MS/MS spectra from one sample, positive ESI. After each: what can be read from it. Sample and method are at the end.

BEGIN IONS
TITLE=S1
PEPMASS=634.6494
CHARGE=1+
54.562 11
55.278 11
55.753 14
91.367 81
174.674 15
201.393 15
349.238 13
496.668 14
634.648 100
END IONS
Composition C42H84NO2+; not identified further. This ion alone may not settle the call. Much of the strong signal is not assigned to this ion.

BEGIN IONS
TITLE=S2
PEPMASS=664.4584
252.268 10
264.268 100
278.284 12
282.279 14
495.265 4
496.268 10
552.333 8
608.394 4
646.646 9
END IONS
Composition C42H64O4P+; not identified further. The selected precursor is its M+1 isotope peak.

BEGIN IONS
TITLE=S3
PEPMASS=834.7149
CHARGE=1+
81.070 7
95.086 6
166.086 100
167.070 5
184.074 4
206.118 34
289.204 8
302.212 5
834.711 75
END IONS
Low-mass fragments fit 95.086 C7H11+, 81.070 C6H9+.

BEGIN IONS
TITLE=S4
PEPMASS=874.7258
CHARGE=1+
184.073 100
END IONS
C50H101NO8P+; most likely C50H100NO8P as [M+H]+. No structure assigned. Class: Glycerophospholipids.
Fragment ions: 184.073 = C5H15NO4P+

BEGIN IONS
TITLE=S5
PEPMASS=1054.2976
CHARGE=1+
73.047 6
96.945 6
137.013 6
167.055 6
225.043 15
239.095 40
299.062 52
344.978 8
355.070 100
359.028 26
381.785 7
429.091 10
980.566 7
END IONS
Likely siloxane background ion.

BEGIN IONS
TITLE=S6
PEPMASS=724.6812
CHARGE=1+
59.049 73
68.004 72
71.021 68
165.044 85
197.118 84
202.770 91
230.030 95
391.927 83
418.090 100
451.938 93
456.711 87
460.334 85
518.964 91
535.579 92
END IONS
Best ion formula, uncertain: C45H90NO5+. Much of the strong signal is not assigned to this ion.

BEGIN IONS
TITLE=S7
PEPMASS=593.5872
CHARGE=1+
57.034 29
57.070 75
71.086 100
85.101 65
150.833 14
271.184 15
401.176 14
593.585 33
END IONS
Candidate ion formulas, none certain: C39H77O3+ (74% of fragment height). The first would be C39H76O3 as [M+H]+. Under C39H77O3+: fragments: 85.101 C6H13+, 71.086 C5H11+, 57.070 C4H9+, 57.034 C3H5O+.

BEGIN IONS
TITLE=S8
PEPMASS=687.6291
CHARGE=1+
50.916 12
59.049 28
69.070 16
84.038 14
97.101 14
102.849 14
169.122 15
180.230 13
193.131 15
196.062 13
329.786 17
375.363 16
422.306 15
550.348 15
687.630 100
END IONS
Best ion formula, uncertain: C45H83O4+.

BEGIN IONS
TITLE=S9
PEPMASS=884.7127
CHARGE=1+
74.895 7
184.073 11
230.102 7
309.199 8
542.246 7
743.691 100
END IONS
Best ion formula, uncertain: C51H99NO8P+. Class: Glycerophospholipids.
Fragment ions: 184.073 = C5H15NO4P+; 230.102 = C10H16NO5+; 743.691 = C49H91O4+

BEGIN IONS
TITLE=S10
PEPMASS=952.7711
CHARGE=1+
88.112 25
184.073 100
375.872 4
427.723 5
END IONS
Tentatively the lipid PC 48:3 (C56H106NO8P, [M+H]+).
Fragment ions: 88.112 = C5H14N+; 184.073 = C5H15NO4P+

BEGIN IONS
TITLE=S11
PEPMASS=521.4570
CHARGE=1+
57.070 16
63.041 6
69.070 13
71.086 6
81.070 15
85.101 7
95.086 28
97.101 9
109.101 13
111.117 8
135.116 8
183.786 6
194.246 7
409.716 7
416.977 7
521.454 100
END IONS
C33H61O4+; most likely C33H62O5 as [M+H-H2O]+. No structure assigned.
Fragment ions: 57.070 = C4H9+; 69.070 = C5H9+; 71.086 = C5H11+; 81.070 = C6H9+; 85.101 = C6H13+; 95.086 = C7H11+; 97.101 = C7H13+; 109.101 = C8H13+; 111.117 = C8H15+; 135.116 = C10H15+; 521.454 = C33H61O4+ precursor

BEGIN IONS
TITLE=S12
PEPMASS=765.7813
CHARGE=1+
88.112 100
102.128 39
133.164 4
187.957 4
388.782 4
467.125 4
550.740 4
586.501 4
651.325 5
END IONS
Low-mass fragments fit 102.128 C6H16N+, 88.112 C5H14N+.

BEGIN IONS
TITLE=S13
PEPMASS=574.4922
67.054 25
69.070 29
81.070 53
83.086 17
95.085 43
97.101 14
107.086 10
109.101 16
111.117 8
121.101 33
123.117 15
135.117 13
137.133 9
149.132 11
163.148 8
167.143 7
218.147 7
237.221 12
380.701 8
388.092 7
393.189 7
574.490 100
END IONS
Low-mass fragments fit 163.148 C12H19+, 149.132 C11H17+, 137.133 C10H17+, 135.117 C10H15+, 123.117 C9H15+, 121.101 C9H13+, 111.117 C8H15+, 109.101 C8H13+, 107.086 C8H11+, 97.101 C7H13+, 95.085 C7H11+, 83.086 C6H11+, 81.070 C6H9+, 69.070 C5H9+, 67.054 C5H7+.

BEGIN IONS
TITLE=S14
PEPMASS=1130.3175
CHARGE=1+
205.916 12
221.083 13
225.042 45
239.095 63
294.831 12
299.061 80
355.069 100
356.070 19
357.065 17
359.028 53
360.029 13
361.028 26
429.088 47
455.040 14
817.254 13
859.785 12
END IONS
Likely siloxane background ion.

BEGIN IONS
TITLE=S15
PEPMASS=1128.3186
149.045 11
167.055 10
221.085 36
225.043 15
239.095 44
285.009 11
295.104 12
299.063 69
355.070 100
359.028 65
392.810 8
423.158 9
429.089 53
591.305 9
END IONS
Likely siloxane background ion.

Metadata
Source: Homo sapiens
Acquired on: Thermo Q Exactive Orbitrap
Material: prostate cancer cells
Genotype: THEM6 knockout 1 (CRISPR)
Strain: 22Rv1
Extract: butanol-methanol 1:1
Sample metadata: chromatography: Reversed phase; Acquity CSH C18 (100 x 2.1mm, 1.7um); condition: 22rv1_T6_KO1
Study: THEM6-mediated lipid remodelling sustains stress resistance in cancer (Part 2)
